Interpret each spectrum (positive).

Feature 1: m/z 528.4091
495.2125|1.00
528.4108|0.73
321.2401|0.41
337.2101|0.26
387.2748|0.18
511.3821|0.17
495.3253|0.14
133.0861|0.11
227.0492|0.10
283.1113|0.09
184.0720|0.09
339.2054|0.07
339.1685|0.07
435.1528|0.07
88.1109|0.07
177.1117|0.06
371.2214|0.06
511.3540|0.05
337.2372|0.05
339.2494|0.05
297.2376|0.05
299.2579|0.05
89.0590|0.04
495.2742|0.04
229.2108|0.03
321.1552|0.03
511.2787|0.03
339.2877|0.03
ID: Losses from the precursor: NH3 to 511.3821. Low-mass fragments fit 133.0861 C6H13O3+. Formula: undetermined. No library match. Retention 66 s.

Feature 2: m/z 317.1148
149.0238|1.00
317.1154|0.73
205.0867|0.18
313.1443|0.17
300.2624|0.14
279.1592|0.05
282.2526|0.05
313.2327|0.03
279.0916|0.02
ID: [M+K]+ of C16H22O4; probably Dibutyl phthalate, CCCCOC(=O)c1ccccc1C(=O)OCCCC or a near isomer. A better scan would help confirm this. Retention 68 s.
Assigned peaks: 317.1154 precursor; 205.0867 C12H13O3+; 149.0238 C8H5O3+
Candidates for C16H22O4 [M+K]+, with the chance of each: Dibutyl phthalate, CCCCOC(=O)c1ccccc1C(=O)OCCCC (81%); Diisobutyl phthalate, CC(C)COC(=O)c1ccccc1C(=O)OCC(C)C (5%); something else (14%)

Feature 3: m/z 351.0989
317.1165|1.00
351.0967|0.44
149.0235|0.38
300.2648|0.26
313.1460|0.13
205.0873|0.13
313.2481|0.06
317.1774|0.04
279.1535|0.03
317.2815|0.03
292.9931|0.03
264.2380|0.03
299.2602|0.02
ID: Tentative composition C19H20KO4+. This ion alone may not settle the call. Much of the strong signal is not assigned to this ion. Retention 68 s.

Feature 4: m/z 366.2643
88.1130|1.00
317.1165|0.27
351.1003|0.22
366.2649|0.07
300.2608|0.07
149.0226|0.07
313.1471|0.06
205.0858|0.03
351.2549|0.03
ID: Tentative formulas, best first: C21H36NO4+ (41% of fragment height). Top candidate: [M+H]+ of C21H35NO4. If C21H36NO4+: main product ions: 149.0226 C8H5O3+, 88.1130 C5H14N+. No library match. Retention 68 s.

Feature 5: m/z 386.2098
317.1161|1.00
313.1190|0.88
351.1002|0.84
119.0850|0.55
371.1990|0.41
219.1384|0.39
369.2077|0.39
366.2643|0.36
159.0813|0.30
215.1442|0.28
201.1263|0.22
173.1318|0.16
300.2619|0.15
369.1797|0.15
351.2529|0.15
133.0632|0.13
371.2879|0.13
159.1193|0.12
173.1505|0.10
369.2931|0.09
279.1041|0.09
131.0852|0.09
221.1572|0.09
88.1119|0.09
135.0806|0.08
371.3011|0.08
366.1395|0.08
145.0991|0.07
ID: Low-mass fragments fit 173.1318 C13H17+, 135.0806 C9H11O+, 131.0852 C10H11+, 119.0850 C9H11+, 88.1119 C5H14N+. Formula: undetermined. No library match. Retention 68 s.

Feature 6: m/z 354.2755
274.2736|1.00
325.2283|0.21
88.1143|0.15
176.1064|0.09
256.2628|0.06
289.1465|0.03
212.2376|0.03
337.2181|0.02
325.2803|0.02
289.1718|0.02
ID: Tentative formulas, best first: C19H36N3O3+ (50% of fragment height). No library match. Retention 70 s.

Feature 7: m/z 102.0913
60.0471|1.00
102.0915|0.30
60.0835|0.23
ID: Tentative composition C5H12NO+. Much of the strong signal is not assigned to this ion. Retention 72 s.

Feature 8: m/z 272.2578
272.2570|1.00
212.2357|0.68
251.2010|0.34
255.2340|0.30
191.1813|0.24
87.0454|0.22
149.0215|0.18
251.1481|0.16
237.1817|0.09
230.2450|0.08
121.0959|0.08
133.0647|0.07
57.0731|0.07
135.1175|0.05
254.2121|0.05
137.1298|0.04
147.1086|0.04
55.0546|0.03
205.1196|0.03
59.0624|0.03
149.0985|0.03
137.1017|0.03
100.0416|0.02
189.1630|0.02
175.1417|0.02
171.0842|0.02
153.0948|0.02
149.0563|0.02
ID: Ion formula C16H34NO2+; adduct and structure open. Retention 72 s.

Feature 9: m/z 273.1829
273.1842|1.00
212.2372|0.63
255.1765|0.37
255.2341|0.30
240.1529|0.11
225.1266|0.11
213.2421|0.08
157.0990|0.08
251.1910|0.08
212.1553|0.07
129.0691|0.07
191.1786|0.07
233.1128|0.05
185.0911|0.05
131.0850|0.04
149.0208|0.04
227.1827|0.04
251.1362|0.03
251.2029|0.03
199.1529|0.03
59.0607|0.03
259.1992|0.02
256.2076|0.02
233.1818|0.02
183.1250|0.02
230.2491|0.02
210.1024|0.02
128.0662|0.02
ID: Low-mass fragments fit 131.0850 C10H11+, 129.0691 C10H9+. Formula: undetermined. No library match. Retention 72 s.

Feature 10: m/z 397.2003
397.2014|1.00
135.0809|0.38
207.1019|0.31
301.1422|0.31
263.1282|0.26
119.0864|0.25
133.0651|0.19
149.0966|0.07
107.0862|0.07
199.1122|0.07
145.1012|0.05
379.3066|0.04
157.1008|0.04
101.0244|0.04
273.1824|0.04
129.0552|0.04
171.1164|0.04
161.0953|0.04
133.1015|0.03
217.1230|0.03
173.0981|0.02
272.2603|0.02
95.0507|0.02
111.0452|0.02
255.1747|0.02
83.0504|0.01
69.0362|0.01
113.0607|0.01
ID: Tentative composition C24H29O5+. Retention 73 s.
Assigned peaks: 397.2014 precursor; 301.1422 C18H21O4+ (C6H8O lost); 263.1282 C15H19O4+; 255.1747 C18H23O+; 217.1230 C14H17O2+; 207.1019 C12H15O3+; 199.1122 C14H15O+; 171.1164 C13H15+; 161.0953 C11H13O+; 157.1008 C12H13+; 149.0966 C10H13O+; 145.1012 C11H13+; 135.0809 C9H11O+; 133.1015 C10H13+; 133.0651 C9H9O+; 129.0552 C6H9O3+; 119.0864 C9H11+; 107.0862 C8H11+
Candidates for C24H30O6 [M+H-H2O]+, with the chance of each: Dimethyldibenzylidene sorbitol, Cc1ccc(C2OC3COC(c4ccc(C)c(C)c4)OC3C(C(O)CO)O2)cc1C (10%); Cc1cc(C)cc(C2OC3COC(c4cc(C)cc(C)c4)OC3C(C(O)CO)O2)c1 (3%); something else (87%)

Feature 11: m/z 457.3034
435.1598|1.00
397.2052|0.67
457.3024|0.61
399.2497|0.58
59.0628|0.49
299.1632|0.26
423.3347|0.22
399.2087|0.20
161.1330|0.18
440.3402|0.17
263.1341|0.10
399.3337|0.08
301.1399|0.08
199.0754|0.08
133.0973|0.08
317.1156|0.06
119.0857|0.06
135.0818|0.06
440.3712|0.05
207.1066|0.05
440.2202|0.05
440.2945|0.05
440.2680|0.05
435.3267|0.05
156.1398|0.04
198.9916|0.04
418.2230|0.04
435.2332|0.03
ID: Low-mass fragments fit 161.1330 C12H17+, 133.0973 C5H13N2O2+, 119.0857 C9H11+. Formula: undetermined. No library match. Retention 73 s.

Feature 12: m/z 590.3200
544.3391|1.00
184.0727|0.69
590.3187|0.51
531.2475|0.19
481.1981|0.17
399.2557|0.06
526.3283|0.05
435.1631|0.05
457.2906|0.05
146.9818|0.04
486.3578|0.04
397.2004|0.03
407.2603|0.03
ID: Tentative composition C30H50NNaO7P+. Retention 74 s.

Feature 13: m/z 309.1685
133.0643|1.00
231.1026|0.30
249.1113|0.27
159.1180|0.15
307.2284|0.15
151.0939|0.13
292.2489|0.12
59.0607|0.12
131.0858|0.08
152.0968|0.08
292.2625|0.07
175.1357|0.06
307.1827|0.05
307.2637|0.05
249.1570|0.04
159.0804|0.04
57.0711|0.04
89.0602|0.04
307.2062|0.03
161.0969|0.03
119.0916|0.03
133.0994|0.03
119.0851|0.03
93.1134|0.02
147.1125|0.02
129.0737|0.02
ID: Low-mass fragments fit 131.0858 C10H11+, 59.0607 C2H7N2+. Formula: undetermined. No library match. Retention 75 s.

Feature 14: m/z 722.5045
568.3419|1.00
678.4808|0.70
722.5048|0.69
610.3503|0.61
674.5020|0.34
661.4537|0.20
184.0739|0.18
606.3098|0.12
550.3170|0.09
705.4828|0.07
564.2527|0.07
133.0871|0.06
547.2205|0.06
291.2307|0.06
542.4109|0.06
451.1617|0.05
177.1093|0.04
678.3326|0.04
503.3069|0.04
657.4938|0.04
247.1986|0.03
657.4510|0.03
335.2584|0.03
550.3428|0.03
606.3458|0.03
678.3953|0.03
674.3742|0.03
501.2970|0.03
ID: Ion formula C37H72NO12+; adduct and structure open. A better scan would help confirm this. Retention 76 s.

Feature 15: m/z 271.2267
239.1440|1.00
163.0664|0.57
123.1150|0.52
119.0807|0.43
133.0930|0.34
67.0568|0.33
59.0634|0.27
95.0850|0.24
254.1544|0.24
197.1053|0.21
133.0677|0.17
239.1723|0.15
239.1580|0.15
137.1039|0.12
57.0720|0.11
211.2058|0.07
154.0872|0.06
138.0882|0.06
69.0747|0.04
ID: Tentative composition C16H31O3+. The call may need more than this one scan. Much of the strong signal is not assigned to this ion. Retention 77 s.

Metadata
Organism: Mus musculus
Material: retinal tissue
Genotype: Abca1/Abcg1 double knockout, cone specific
Time: 1 year old
Dataset: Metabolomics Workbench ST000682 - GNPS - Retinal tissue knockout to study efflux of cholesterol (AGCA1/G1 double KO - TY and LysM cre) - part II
